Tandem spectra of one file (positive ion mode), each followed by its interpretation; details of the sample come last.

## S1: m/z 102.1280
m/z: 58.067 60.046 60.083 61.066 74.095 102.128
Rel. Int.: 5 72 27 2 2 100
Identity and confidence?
Tentative composition C6H16N+. Retention 60 s.

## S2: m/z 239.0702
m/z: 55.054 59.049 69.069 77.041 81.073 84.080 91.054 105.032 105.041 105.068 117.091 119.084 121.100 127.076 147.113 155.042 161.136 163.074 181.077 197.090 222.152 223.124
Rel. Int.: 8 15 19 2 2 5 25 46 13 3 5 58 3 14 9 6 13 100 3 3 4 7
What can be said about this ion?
Ion formula C15H11O3+; adduct and structure open. This scan alone may not settle the call. Retention 63 s.

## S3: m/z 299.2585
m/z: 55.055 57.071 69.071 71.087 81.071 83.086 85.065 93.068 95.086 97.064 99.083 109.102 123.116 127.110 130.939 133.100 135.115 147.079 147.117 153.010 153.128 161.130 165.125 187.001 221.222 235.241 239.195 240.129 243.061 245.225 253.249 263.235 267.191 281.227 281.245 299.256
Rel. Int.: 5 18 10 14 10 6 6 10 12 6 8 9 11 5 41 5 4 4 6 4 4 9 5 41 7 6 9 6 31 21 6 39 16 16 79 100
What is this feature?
Tentative composition C18H35O3+. This scan alone may not settle the call. Retention 63 s.

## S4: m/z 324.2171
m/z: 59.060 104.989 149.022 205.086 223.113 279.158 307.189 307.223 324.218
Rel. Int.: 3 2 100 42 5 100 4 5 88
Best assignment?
Ion formula C18H30NO4+; adduct and structure open. This scan alone may not settle the call. Retention 69 s.

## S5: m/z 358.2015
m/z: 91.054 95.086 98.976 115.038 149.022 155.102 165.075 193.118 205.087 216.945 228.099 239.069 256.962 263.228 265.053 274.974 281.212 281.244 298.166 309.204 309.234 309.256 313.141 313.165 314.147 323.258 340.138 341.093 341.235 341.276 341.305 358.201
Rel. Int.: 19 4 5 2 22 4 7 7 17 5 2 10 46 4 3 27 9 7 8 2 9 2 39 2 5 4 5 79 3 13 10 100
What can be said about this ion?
Tentative composition C21H28NO4+. This spectrum alone may not be enough to confirm it. Retention 66 s.

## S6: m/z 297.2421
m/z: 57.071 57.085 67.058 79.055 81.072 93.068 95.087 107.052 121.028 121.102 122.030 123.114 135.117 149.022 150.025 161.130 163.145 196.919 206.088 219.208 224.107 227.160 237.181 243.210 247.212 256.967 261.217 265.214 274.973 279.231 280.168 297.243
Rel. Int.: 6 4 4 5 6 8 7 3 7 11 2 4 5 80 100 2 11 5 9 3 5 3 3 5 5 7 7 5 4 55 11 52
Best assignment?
Ion formula C18H33O3+; adduct and structure open. This scan alone may not settle the call. Retention 69 s.

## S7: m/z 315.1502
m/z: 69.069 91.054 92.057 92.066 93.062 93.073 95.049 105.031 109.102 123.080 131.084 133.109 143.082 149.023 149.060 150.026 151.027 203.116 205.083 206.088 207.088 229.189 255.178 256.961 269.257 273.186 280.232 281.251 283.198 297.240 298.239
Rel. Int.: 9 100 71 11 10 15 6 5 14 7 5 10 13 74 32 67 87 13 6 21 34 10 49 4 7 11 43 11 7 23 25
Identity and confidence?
Small ions: 91.054 C7H7+, 69.069 C5H9+. Commonly read as 91.054 (benzyl or tropylium), though other structures fit. No confident formula. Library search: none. Retention 66 s.

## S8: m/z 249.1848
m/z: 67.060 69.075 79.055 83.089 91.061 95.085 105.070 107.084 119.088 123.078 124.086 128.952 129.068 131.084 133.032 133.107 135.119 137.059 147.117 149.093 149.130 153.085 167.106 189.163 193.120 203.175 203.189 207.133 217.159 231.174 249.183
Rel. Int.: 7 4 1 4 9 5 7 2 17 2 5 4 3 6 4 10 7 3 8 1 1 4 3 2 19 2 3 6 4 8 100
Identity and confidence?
Likely formula C16H24O2 ([M+H]+, ion C16H25O2+). Retention 60 s.

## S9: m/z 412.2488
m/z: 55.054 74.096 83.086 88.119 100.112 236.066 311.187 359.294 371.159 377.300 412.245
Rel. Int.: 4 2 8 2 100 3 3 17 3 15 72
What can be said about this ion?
Small ions: 100.112 C6H14N+, 83.086 C6H11+. Candidate ion formulas, none certain: C25H34NO4+ 0.47. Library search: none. Retention 66 s.

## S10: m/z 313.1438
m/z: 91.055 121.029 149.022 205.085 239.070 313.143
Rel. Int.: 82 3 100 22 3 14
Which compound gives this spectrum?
[M+H]+ of C19H20O4; a weak lead is Benzyl butyl phthalate, CCCCOC(=O)c1ccccc1C(=O)OCc1ccccc1 or something close to it. Class: Benzene and substituted derivatives. Retention 66 s.
Fragment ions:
91.055 C7H7+
149.022 C8H5O3+
205.085 C12H13O3+
313.143 C19H21O4+ (precursor)
Chance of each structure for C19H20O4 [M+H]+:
Benzyl butyl phthalate, CCCCOC(=O)c1ccccc1C(=O)OCc1ccccc1, p=58%
something else, p=42%

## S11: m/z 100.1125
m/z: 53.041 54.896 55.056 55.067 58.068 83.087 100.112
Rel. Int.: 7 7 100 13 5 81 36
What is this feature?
Ion formula C6H14N+; adduct and structure open. Retention 60 s.

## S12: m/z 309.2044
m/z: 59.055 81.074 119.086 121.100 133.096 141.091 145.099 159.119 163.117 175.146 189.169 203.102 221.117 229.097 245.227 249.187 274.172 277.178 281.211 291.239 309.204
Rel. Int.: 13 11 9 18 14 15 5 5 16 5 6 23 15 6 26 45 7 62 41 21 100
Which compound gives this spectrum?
Tentative composition C18H29O4+. This scan alone may not settle the call. Retention 61 s.

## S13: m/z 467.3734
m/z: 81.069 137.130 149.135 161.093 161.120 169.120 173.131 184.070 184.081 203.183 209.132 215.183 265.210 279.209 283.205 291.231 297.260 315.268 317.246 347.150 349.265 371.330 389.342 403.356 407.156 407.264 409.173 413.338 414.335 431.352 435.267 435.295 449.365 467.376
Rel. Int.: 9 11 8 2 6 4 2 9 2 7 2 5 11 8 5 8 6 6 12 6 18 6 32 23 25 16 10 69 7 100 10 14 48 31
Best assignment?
Tentative composition C28H51O5+. Retention 64 s.
Fragment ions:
81.069 C6H9+
291.231 C19H31O2+
371.330 C26H43O+
389.342 C26H45O2+
403.356 C27H47O2+
413.338 C28H45O2+
431.352 C28H47O3+
467.376 C28H51O5+ (precursor)

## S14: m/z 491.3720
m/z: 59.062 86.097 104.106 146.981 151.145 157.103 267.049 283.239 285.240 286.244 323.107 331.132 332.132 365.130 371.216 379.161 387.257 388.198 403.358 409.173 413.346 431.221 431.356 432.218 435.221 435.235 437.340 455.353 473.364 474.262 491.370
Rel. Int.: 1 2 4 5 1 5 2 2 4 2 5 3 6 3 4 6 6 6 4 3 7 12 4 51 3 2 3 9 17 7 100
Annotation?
Tentative composition C30H51O5+. This scan alone may not settle the call. Retention 62 s.

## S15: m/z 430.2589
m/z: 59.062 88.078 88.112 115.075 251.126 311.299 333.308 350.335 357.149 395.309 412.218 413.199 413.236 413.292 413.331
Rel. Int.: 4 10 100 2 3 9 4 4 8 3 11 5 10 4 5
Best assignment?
Small ions: 88.112 C5H14N+. Candidate ion formulas, none certain: C25H36NO5+ 0.14. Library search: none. Retention 61 s.

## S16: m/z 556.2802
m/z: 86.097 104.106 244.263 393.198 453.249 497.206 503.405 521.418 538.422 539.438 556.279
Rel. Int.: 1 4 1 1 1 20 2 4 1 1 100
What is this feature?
Precursor loses C3H9N to 497.206. Small ions: 104.106 C5H14NO+, 86.097 C5H12N+. Commonly read as 104.106 (choline), though other structures fit. No confident formula. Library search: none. Retention 67 s.

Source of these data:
Sample origin: Homo sapiens
Preparation in this study: Serum lipid extraction.
Material: serum
Clinical group: benign multiple sclerosis
Method: LC-QTOF positive mode
Dataset: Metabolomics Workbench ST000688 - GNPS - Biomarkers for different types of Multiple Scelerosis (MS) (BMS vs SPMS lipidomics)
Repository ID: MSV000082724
